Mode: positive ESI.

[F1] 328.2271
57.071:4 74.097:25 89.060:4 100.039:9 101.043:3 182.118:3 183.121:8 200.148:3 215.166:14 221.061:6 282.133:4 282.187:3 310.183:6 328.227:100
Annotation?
Tentative composition C21H30NO2+. tR 242 s.

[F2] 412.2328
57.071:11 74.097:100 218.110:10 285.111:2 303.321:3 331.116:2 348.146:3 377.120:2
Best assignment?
Low-mass fragments fit 74.097 C4H12N+. Candidate ion formulas, none certain: C21H34NO7+ (40% of fragment height). tR 217 s.

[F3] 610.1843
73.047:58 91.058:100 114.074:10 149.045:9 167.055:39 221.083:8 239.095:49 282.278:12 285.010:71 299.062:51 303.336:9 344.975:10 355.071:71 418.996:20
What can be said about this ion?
Reads as siloxane background ion. tR 728 s.

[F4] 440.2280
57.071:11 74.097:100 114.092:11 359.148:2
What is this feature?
Tentative composition C22H34NO8+. This scan alone may not settle the call. tR 267 s.
Assigned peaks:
114.092 = C6H12NO+
74.097 = C4H12N+
57.071 = C4H9+

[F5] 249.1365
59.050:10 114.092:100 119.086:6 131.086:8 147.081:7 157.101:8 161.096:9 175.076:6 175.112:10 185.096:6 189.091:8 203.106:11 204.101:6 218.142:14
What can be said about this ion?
Low-mass fragments fit 157.101 C12H13+, 131.086 C10H11+, 119.086 C9H11+, 114.092 C6H12NO+. tR 219 s.

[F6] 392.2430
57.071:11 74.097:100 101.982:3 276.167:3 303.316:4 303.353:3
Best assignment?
Tentative composition C22H34NO5+. tR 396 s.
Assigned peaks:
74.097 = C4H12N+
57.071 = C4H9+

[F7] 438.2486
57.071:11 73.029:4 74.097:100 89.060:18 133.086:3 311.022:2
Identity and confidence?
Candidate ion formulas, none certain: C23H36NO7+ (64% of fragment height). Assuming C23H36NO7+: fragments: 89.060 C4H9O2+, 73.029 C3H5O2+, 57.071 C4H9+. tR 278 s.

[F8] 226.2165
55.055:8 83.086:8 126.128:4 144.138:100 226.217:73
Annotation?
C14H28NO+; most likely C14H27NO as [M+H]+. No structure assigned. tR 568 s.
Assigned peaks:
226.217 = precursor
144.138 = C8H18NO+ loss of C6H10
83.086 = C6H11+
55.055 = C4H7+
Chance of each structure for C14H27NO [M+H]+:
N-cyclohexyloctanamide, CCCCCCCC(=O)NC1CCCCC1, p=10%
not listed, p=90%

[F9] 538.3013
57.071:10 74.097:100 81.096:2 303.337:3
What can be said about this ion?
Low-mass fragments fit 74.097 C4H12N+. Candidate ion formulas, none certain: C28H44NO9+ (57% of fragment height). tR 341 s.

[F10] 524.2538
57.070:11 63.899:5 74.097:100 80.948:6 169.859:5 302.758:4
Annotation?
Low-mass fragments fit 74.097 C4H12N+, 57.070 C4H9+. Candidate ion formulas, none certain: C32H34N3O4+ (60% of fragment height). tR 584 s.

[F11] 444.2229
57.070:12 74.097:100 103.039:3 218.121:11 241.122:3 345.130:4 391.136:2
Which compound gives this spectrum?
Low-mass fragments fit 74.097 C4H12N+, 57.070 C4H9+. tR 259 s.

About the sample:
Source given for the study: environmental samples
MS platform: Q Exactive
Study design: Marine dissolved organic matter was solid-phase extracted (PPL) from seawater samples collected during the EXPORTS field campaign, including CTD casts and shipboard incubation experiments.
Method: LC-MS/MS positive mode, Q Exactive
Material: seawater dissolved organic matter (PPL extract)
Setting: shipboard incubation experiment
Data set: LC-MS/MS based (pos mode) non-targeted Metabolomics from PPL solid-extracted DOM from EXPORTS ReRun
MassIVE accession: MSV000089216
